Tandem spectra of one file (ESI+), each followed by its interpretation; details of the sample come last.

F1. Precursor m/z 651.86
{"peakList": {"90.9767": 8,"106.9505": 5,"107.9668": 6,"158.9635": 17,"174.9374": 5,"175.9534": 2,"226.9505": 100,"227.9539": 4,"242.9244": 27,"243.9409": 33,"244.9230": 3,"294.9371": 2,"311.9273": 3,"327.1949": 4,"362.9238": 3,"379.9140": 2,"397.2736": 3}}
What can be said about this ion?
Reads as inorganic or metal-containing ion. Eluted at 21.2 min.

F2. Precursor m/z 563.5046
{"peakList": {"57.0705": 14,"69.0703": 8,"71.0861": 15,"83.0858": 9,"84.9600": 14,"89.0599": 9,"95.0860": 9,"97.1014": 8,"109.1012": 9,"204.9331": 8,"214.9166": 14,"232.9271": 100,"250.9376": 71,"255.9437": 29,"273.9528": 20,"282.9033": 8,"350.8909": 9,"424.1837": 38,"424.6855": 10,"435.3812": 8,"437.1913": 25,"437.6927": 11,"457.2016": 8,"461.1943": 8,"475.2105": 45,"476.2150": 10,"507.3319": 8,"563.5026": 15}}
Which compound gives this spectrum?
Low-mass fragments fit 109.1012 C8H13+, 97.1014 C7H13+, 95.0860 C7H11+, 89.0599 C4H9O2+, 83.0858 C6H11+, 71.0861 C5H11+, 69.0703 C5H9+, 57.0705 C4H9+. No confident formula. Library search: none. Eluted at 21.5 min.

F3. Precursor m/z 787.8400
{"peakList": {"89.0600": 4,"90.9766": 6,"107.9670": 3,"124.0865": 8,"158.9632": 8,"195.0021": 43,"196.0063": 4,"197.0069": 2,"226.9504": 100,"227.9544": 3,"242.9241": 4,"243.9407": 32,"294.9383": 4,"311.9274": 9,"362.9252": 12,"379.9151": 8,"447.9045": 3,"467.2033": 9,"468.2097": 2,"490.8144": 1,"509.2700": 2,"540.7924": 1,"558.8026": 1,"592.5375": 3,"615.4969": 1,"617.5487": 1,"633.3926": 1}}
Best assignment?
Probably not a sample metabolite as such: salt cluster ion, C10H10NO23Na12+. Eluted at 21.0 min.

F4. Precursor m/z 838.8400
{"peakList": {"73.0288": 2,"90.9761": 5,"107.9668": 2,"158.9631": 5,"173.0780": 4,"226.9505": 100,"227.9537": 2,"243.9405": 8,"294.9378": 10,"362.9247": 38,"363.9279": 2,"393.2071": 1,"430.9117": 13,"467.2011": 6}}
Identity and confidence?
Probably not a sample metabolite as such: salt cluster ion, C12H8O20F6Na11+. Eluted at 21.1 min.

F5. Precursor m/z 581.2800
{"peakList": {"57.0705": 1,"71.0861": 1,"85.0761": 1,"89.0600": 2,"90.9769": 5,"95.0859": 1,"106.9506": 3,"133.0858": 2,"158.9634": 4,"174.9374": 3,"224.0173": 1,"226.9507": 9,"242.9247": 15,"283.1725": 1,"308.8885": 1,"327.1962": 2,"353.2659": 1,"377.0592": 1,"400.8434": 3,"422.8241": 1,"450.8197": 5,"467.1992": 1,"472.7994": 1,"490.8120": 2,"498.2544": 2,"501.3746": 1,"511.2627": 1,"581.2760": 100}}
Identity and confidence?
Low-mass fragments fit 95.0859 C7H11+, 89.0600 C4H9O2+, 71.0861 C5H11+, 57.0705 C4H9+. Commonly read as 89.0600 (polyethylene glycol unit), though other structures fit. No confident formula. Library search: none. Eluted at 21.3 min.

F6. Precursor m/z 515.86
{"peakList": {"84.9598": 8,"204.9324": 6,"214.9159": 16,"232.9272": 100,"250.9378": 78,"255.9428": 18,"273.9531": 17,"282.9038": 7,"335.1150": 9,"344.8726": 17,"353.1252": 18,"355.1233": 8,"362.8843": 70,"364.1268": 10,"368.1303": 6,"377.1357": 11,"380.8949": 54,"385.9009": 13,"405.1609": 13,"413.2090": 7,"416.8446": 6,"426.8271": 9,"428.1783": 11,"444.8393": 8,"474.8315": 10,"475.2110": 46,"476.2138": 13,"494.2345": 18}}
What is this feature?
Reads as inorganic or metal-containing ion. Eluted at 21.5 min.

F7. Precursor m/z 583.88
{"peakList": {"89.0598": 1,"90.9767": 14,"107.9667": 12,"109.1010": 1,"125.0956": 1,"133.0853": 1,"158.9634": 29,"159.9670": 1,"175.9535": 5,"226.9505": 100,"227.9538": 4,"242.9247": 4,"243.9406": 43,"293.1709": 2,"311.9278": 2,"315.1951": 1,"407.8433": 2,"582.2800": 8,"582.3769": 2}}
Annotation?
Reads as inorganic or metal-containing ion. Eluted at 21.0 min.

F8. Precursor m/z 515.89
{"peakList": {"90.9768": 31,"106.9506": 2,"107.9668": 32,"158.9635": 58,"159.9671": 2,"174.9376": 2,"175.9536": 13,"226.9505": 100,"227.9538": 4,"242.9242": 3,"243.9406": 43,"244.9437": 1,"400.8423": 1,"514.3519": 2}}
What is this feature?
Reads as inorganic or metal-containing ion. Eluted at 21.1 min.

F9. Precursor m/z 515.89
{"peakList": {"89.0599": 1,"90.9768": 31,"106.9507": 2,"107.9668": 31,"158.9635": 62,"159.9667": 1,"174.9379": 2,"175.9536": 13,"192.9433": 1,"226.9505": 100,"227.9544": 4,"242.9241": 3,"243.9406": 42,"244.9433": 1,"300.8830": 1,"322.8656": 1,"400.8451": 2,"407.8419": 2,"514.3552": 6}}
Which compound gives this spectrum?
Reads as inorganic or metal-containing ion. Eluted at 20.9 min.

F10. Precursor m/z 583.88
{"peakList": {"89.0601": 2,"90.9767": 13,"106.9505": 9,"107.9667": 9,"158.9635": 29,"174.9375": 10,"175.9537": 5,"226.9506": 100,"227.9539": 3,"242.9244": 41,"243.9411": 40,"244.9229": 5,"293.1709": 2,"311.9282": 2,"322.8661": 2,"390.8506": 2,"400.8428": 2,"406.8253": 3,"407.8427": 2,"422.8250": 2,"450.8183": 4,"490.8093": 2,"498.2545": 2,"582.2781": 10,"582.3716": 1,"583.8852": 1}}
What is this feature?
Reads as inorganic or metal-containing ion. Eluted at 21.3 min.

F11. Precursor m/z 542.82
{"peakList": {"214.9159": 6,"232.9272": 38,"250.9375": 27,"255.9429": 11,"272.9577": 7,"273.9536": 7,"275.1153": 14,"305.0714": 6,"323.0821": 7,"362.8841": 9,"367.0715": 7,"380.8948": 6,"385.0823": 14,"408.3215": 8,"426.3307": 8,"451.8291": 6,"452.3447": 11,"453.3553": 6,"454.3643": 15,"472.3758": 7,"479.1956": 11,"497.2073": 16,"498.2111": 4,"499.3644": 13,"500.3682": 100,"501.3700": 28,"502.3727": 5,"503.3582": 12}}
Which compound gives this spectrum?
Reads as inorganic or metal-containing ion. A better scan would help confirm this. Eluted at 21.5 min.

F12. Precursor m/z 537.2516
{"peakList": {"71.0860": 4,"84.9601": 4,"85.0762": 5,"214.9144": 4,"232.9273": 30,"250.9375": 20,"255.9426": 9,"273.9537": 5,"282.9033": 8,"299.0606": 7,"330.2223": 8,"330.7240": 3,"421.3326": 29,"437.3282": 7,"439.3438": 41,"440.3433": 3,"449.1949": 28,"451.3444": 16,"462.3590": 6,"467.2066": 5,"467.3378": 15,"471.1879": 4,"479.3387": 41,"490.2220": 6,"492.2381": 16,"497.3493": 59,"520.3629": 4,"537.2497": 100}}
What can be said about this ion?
Low-mass fragments fit 85.0762 C4H9N2+, 71.0860 C5H11+. No confident formula. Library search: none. Eluted at 21.4 min.

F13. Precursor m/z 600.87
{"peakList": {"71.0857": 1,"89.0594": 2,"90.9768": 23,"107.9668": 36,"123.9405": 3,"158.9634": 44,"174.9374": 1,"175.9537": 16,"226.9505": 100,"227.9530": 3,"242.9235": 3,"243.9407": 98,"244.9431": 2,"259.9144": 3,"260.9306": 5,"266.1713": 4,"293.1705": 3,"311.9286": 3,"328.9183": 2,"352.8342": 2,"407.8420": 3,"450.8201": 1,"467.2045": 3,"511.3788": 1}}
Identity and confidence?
Reads as inorganic or metal-containing ion. Eluted at 21.0 min.

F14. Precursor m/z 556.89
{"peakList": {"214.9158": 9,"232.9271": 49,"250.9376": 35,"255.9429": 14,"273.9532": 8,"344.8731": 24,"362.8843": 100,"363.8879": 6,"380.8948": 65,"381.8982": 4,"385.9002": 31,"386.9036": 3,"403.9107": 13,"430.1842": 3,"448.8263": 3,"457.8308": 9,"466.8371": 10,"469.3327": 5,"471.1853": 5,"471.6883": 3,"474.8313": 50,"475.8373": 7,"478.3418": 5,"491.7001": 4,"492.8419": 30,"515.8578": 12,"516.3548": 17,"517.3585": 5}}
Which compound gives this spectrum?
Reads as inorganic or metal-containing ion. Eluted at 21.5 min.

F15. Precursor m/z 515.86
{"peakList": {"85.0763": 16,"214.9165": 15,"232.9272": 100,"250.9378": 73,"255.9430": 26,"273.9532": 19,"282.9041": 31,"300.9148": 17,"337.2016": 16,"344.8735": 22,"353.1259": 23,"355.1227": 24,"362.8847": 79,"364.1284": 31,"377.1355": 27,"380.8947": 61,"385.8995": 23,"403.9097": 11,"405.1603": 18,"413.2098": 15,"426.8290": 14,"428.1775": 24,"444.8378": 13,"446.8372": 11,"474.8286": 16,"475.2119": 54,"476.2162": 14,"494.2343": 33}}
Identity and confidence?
Reads as inorganic or metal-containing ion. Eluted at 21.4 min.

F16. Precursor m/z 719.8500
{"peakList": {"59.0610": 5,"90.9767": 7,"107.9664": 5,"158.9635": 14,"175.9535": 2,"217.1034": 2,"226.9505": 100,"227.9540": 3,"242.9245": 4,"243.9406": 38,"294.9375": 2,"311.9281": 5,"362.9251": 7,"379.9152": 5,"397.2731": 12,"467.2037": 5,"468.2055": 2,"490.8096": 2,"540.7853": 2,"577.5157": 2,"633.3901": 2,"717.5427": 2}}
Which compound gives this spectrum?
Probably not a sample metabolite as such: salt cluster ion, C9H9NO21Na11+. Eluted at 21.0 min.

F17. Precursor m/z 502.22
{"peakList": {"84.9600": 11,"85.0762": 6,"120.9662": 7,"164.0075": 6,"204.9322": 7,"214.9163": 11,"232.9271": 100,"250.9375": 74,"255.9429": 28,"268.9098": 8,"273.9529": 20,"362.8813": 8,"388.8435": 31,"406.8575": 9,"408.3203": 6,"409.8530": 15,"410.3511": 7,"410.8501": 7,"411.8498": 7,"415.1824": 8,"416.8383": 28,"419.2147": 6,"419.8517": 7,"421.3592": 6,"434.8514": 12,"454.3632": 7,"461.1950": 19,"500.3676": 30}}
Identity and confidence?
Low-mass fragments fit 85.0762 C4H9N2+. No confident formula. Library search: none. Eluted at 21.4 min.

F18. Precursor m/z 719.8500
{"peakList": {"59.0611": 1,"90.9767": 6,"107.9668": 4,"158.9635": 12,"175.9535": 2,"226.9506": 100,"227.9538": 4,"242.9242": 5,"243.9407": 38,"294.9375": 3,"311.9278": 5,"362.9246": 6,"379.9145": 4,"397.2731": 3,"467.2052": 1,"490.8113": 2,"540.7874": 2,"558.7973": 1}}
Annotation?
Probably not a sample metabolite as such: salt cluster ion, C9H9NO21Na11+. Eluted at 21.1 min.

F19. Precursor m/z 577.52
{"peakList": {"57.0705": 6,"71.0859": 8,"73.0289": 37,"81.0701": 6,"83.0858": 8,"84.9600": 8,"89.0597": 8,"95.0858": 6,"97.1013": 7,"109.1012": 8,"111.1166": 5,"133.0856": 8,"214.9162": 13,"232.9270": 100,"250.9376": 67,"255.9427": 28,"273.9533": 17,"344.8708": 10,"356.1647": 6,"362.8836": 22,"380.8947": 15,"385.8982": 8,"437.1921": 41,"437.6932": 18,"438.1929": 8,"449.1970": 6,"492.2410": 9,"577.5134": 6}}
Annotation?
Low-mass fragments fit 111.1166 C8H15+, 109.1012 C8H13+, 97.1013 C7H13+, 95.0858 C7H11+, 89.0597 C4H9O2+, 83.0858 C6H11+, 81.0701 C6H9+, 73.0289 C3H5O2+, 71.0859 C5H11+, 57.0705 C4H9+. No confident formula. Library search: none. Eluted at 21.5 min.

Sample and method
Organism or sample type: Nostoc punctiforme
Instrument: Q Exactive
Preparation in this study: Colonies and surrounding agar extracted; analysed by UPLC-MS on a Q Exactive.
Sample metadata: extract: colony and surrounding agar; genotype: wild type; strain: ATCC 29133 (PCC 73102)
Dataset: Nostoc punctiforme ATCC 29133
